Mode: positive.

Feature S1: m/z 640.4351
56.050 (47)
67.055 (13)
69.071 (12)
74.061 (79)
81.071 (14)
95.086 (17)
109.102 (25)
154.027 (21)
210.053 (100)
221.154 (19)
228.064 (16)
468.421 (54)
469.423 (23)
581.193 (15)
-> Low-mass fragments fit 109.102 C8H13+, 95.086 C7H11+, 81.071 C6H9+, 74.061 C3H8NO+, 69.071 C5H9+, 67.055 C5H7+. Tentative formulas, best first: C35H63NO7P+ 0.35. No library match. RT 15.1 min.

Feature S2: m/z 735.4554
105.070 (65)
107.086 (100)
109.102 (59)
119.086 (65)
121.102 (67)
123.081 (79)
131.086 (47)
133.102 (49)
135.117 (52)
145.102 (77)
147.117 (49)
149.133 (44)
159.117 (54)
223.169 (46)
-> Low-mass fragments fit 159.117 C12H15+, 149.133 C11H17+, 147.117 C11H15+, 145.102 C11H13+, 135.117 C10H15+, 133.102 C10H13+, 131.086 C10H11+, 123.081 C8H11O+, 119.086 C9H11+, 109.102 C8H13+, 107.086 C8H11+, 105.070 C8H9+. Tentative formulas, best first: C37H67O14+ 0.11. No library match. RT 14.3 min.

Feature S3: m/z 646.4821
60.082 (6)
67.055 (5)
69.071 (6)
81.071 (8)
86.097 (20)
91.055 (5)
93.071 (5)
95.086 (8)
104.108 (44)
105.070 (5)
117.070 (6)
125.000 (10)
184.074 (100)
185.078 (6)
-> Low-mass fragments fit 117.070 C9H9+, 105.070 C8H9+, 104.108 C5H14NO+, 95.086 C7H11+, 93.071 C7H9+, 91.055 C7H7+, 86.097 C5H12N+, 81.071 C6H9+, 69.071 C5H9+, 60.082 C3H10N+. Possible markers: 104.108 (choline). Tentative formulas, best first: C35H69NO7P+ 0.43. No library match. RT 15.5 min.

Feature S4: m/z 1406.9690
97.065 (53) (C6H9O+)
105.070 (55) (C8H9+)
107.086 (100) (C8H11+)
109.102 (62) (C8H13+)
119.086 (51) (C9H11+)
121.102 (56)
123.081 (93) (C8H11O+)
133.101 (58) (C10H13+)
135.117 (47) (C10H15+)
145.101 (67) (C11H13+)
147.117 (48) (C11H15+)
149.133 (45) (C11H17+)
159.117 (56) (C12H15+)
223.169 (54)
-> Ion C78H136NO20+, likely [M+NH4]+ of C78H132O20; structure open. (p = 0.83). RT 15.6 min.
Candidates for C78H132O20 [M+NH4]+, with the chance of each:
  Swinholide A, COC1CC(C)OC(CCC(C)C(O)C(C)C2OC(=O)C=CC(C)=CCC(O)CC3C=CCC(CC(OC)C(C)C(O)CC(O)C(C)C(C(C)C(O)C(C)CCC4CC(OC)CC(C)O4)OC(=O)C=CC(C)=CCC(O)CC4C=CCC(CC(OC)C(C)C(O)CC(O)C2C)O4)O3)C1 0.07
  COC1CC(C)OC(CCC(C)C(O)C(C)C(O)C(C)C2CC(O)C(C)C(OC)CC3CC=CC(CC(O)CC=C(C)C=CC(=O)OC(C(C)CCC4CC(OC)CC(C)O4)C(C)C(O)C(C)C(O)CC(O)C(C)C(OC)CC4CC=CC(CC(O)CC=C(C)C=CC(=O)O2)O4)O3)C1 0.04
  not listed 0.89

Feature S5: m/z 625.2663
74.061 (52) (C3H8NO+)
210.052 (46) (C8H8N3O4+)
452.221 (38) (C25H30N3O5+)
454.404 (35)
465.232 (45)
492.217 (31)
493.264 (65)
503.246 (46)
521.260 (40) (C34H35NO4+•)
523.238 (36)
538.259 (100)
547.234 (78) (C33H31N4O4+ loss of C2H6O3)
548.234 (41) (C34H32N2O5+•)
565.244 (36)
-> Tentative composition C35H37N4O7+. (p = 0.60). RT 14.6 min.

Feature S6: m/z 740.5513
55.055 (3)
67.055 (3)
69.071 (6) (C5H9+)
81.071 (6) (C6H9+)
83.086 (5) (C6H11+)
89.060 (27) (C4H9O2+)
95.086 (7) (C7H11+)
97.102 (4)
109.101 (3)
121.102 (3)
133.086 (7) (C6H13O3+)
309.279 (100) (C20H37O2+)
310.282 (23)
311.287 (3)
-> Ion C38H78NO12+, likely [M+NH4]+ of C38H74O12; structure open. (p = 0.75). RT 14.2 min.
Candidates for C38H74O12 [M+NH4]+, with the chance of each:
  CCCCCCCCC=CCCCCCCCC(=O)OCCOCCOCCOCCOCCOCCOCCOCCOCCOCCO (in silico) 0.20
  not listed 0.80

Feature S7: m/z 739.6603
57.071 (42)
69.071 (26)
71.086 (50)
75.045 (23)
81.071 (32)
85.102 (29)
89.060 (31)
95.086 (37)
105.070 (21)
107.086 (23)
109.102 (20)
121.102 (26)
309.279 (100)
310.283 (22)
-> Low-mass fragments fit 109.102 C8H13+, 107.086 C8H11+, 105.070 C8H9+, 95.086 C7H11+, 89.060 C4H9O2+, 85.102 C6H13+, 81.071 C6H9+, 75.045 C3H7O2+, 71.086 C5H11+, 69.071 C5H9+. Possible markers: 89.060 (polyethylene glycol unit). No formula scored well. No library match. RT 14.8 min.

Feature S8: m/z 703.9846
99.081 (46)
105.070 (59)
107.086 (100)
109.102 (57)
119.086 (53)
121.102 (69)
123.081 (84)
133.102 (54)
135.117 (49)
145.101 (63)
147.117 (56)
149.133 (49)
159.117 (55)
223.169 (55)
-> Low-mass fragments fit 159.117 C12H15+, 149.133 C11H17+, 147.117 C11H15+, 145.101 C11H13+, 135.117 C10H15+, 133.102 C10H13+, 123.081 C8H11O+, 119.086 C9H11+, 109.102 C8H13+, 107.086 C8H11+, 105.070 C8H9+, 99.081 C6H11O+. No formula scored well. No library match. RT 14.1 min.

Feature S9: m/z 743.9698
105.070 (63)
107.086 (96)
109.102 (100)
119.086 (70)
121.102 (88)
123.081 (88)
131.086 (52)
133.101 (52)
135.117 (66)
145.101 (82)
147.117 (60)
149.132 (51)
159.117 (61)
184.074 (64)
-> Low-mass fragments fit 159.117 C12H15+, 149.132 C11H17+, 147.117 C11H15+, 145.101 C11H13+, 135.117 C10H15+, 133.101 C10H13+, 131.086 C10H11+, 123.081 C8H11O+, 119.086 C9H11+, 109.102 C8H13+, 107.086 C8H11+, 105.070 C8H9+. No formula scored well. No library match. RT 14.9 min.

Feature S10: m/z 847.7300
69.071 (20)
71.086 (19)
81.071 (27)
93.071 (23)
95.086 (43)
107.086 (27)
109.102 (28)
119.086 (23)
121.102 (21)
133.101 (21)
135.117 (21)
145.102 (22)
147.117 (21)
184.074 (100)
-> Low-mass fragments fit 147.117 C11H15+, 145.102 C11H13+, 135.117 C10H15+, 133.101 C10H13+, 119.086 C9H11+, 109.102 C8H13+, 107.086 C8H11+, 95.086 C7H11+, 93.071 C7H9+, 81.071 C6H9+, 71.086 C5H11+, 69.071 C5H9+. No formula scored well. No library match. RT 15.4 min.

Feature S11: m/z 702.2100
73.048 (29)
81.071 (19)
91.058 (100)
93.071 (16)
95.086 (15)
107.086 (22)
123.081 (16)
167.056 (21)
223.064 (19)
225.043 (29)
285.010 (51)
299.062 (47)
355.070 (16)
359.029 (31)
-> Reads as siloxane background ion. (p = 0.95). RT 14.8 min.

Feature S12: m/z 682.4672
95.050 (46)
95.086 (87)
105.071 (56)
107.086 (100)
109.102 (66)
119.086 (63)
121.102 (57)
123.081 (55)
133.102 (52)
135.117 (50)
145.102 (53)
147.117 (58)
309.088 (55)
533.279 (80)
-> Low-mass fragments fit 147.117 C11H15+, 145.102 C11H13+, 135.117 C10H15+, 133.102 C10H13+, 123.081 C8H11O+, 119.086 C9H11+, 109.102 C8H13+, 107.086 C8H11+, 105.071 C8H9+, 95.086 C7H11+, 95.050 C6H7O+. No formula scored well. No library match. RT 15.5 min.

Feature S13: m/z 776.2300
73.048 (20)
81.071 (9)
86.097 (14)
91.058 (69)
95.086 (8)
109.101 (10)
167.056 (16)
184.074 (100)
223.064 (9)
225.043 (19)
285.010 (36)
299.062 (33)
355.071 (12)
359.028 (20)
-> Reads as siloxane background ion. (p = 0.95). RT 15.5 min.

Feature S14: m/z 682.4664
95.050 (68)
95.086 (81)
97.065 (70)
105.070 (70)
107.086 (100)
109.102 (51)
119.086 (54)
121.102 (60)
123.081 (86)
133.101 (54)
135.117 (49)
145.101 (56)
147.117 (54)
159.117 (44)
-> Low-mass fragments fit 159.117 C12H15+, 147.117 C11H15+, 145.101 C11H13+, 135.117 C10H15+, 133.101 C10H13+, 123.081 C8H11O+, 119.086 C9H11+, 109.102 C8H13+, 107.086 C8H11+, 105.070 C8H9+, 97.065 C6H9O+, 95.086 C7H11+, 95.050 C6H7O+. Tentative formulas, best first: C41H64NO7+ 0.41. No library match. RT 14.3 min.

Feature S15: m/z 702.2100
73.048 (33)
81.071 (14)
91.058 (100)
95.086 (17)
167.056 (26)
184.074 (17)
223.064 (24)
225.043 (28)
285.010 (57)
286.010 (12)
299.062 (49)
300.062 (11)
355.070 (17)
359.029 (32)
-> Reads as siloxane background ion. (p = 0.95). RT 15.6 min.

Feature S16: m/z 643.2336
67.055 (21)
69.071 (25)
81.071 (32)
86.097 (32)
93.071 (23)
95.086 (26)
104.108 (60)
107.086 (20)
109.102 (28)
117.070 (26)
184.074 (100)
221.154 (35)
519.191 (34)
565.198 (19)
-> Low-mass fragments fit 117.070 C9H9+, 109.102 C8H13+, 107.086 C8H11+, 104.108 C5H14NO+, 95.086 C7H11+, 93.071 C7H9+, 86.097 C5H12N+, 81.071 C6H9+, 69.071 C5H9+, 67.055 C5H7+. Possible markers: 104.108 (choline). No formula scored well. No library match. RT 15.3 min.

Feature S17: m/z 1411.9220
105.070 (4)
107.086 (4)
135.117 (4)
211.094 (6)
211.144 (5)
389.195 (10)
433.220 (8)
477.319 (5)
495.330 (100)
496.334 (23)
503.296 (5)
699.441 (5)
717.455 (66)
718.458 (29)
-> Tentative composition C78H132NaO20+. RT 15.5 min.

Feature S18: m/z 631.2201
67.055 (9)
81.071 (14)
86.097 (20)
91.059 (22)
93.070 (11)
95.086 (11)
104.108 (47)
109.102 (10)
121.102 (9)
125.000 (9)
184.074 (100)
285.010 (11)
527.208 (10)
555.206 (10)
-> Low-mass fragments fit 109.102 C8H13+, 104.108 C5H14NO+, 95.086 C7H11+, 93.070 C7H9+, 86.097 C5H12N+, 81.071 C6H9+, 67.055 C5H7+. Possible markers: 104.108 (choline). No formula scored well. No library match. RT 15.1 min.

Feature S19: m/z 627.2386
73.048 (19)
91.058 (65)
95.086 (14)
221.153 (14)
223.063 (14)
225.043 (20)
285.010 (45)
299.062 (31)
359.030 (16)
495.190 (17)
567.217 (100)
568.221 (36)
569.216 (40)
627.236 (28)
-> Low-mass fragments fit 95.086 C7H11+. No formula scored well. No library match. RT 15.3 min.

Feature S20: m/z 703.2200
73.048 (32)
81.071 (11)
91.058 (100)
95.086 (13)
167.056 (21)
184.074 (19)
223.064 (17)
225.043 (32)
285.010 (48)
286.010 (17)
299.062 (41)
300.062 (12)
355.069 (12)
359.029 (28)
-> Reads as siloxane background ion. (p = 0.95). RT 15.6 min.

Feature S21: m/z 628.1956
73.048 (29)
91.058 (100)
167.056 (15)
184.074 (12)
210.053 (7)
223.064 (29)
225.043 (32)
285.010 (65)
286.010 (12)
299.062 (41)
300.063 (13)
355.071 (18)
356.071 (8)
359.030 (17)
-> Reads as siloxane background ion. (p = 0.95). RT 14.8 min.

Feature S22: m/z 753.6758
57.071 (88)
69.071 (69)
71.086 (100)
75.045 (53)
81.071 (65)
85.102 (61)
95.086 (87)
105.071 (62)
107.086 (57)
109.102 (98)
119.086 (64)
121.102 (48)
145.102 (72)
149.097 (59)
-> Tentative formulas, best first: C50H89O4+ 0.87. The first would be C50H88O4 as [M+H]+. Under C50H89O4+: main product ions: 149.097 C10H13O+, 145.102 C11H13+, 119.086 C9H11+, 109.102 C8H13+, 107.086 C8H11+, 105.071 C8H9+, 95.086 C7H11+, 85.102 C6H13+, 81.071 C6H9+, 75.045 C3H7O2+, 71.086 C5H11+, 69.071 C5H9+, 57.071 C4H9+. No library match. RT 14.8 min.

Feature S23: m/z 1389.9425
97.066 (52) (C6H9O+)
105.071 (59) (C8H9+)
107.086 (100) (C8H11+)
109.102 (54) (C8H13+)
119.086 (54) (C9H11+)
121.102 (62)
123.081 (76) (C8H11O+)
133.102 (53) (C10H13+)
135.117 (47) (C10H15+)
145.101 (65) (C11H13+)
147.117 (60) (C11H15+)
159.117 (55) (C12H15+)
161.133 (43) (C12H17+)
223.169 (49) (C14H23O2+)
-> [M+H]+ of C78H132O20; a weak lead is COC1CC(C)OC(CCC(C)C(O)C(C)C2OC(=O)C=CC(C)=CCC(O)CC3C=CCC(CC(OC)C(C)C(O)CC(O)C(C)C(C(C)C(O)C(C)CCC4CC(OC)CC(C)O4)OC(=O)C=CC(C)=CCC(O)CC4C=CC(CO4)CC(OC)C(C)C(O)CC(O)C2C)O3)C1 or something close to it. (p = 0.51). RT 14.9 min.

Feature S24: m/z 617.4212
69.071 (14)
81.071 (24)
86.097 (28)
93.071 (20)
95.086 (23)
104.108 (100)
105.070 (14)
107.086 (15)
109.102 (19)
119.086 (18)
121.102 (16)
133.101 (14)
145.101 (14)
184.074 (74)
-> Low-mass fragments fit 145.101 C11H13+, 133.101 C10H13+, 119.086 C9H11+, 109.102 C8H13+, 107.086 C8H11+, 105.070 C8H9+, 104.108 C5H14NO+, 95.086 C7H11+, 93.071 C7H9+, 86.097 C5H12N+, 81.071 C6H9+, 69.071 C5H9+. Possible markers: 104.108 (choline). No formula scored well. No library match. RT 15.4 min.

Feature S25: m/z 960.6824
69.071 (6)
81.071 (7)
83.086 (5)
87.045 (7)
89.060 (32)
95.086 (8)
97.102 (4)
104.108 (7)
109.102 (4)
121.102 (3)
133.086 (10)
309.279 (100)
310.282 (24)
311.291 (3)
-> Low-mass fragments fit 133.086 C6H13O3+, 104.108 C5H14NO+, 95.086 C7H11+, 89.060 C4H9O2+, 87.045 C4H7O2+, 81.071 C6H9+, 69.071 C5H9+. Possible markers: 89.060 (polyethylene glycol unit). No formula scored well. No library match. RT 14.3 min.

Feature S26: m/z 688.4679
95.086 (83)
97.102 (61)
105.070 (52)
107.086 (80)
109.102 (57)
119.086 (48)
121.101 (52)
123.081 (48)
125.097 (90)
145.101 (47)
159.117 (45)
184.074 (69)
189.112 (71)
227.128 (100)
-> Low-mass fragments fit 159.117 C12H15+, 145.101 C11H13+, 125.097 C8H13O+, 123.081 C8H11O+, 119.086 C9H11+, 109.102 C8H13+, 107.086 C8H11+, 105.070 C8H9+, 97.102 C7H13+, 95.086 C7H11+. Tentative formulas, best first: C40H67NO6P+ 0.17. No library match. RT 15.4 min.

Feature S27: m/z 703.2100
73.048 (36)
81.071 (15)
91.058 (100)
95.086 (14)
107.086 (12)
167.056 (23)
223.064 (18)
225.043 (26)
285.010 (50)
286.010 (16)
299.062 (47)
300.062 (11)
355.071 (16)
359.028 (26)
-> Reads as siloxane background ion. (p = 0.95). RT 15.0 min.

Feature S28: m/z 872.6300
67.055 (3)
69.071 (6) (C5H9+)
81.071 (6) (C6H9+)
83.086 (5) (C6H11+)
87.045 (5) (C4H7O2+)
89.060 (31) (C4H9O2+)
95.086 (7) (C7H11+)
97.102 (3)
107.086 (3)
109.102 (4) (C8H13+)
133.086 (8) (C6H13O3+)
309.279 (100) (C20H37O2+)
310.282 (21)
311.290 (3)
-> Ion C44H90NO15+, likely [M+NH4]+ of C44H86O15; structure open. (p = 0.90). RT 14.2 min.
Candidates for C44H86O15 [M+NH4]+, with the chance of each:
  CCCCCCCCC=CCCCCCCCC(=O)OCCOCCOCCOCCOCCOCCOCCOCCOCCOCCOCCOCCOCCO (in silico) 0.20
  not listed 0.80

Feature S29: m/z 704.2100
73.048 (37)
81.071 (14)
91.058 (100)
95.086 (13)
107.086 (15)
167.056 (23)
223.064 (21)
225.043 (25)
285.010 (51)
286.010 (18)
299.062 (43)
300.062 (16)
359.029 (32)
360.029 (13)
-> Reads as siloxane background ion. (p = 0.95). RT 15.3 min.

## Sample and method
Organism or sample type: Theonella swinhoei
MS platform: Q Exactive
Preparation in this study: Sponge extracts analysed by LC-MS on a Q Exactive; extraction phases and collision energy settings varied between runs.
This injection: extract: 3-phase extraction
Data set: Theonella swinhoei (white chemotype)
MassIVE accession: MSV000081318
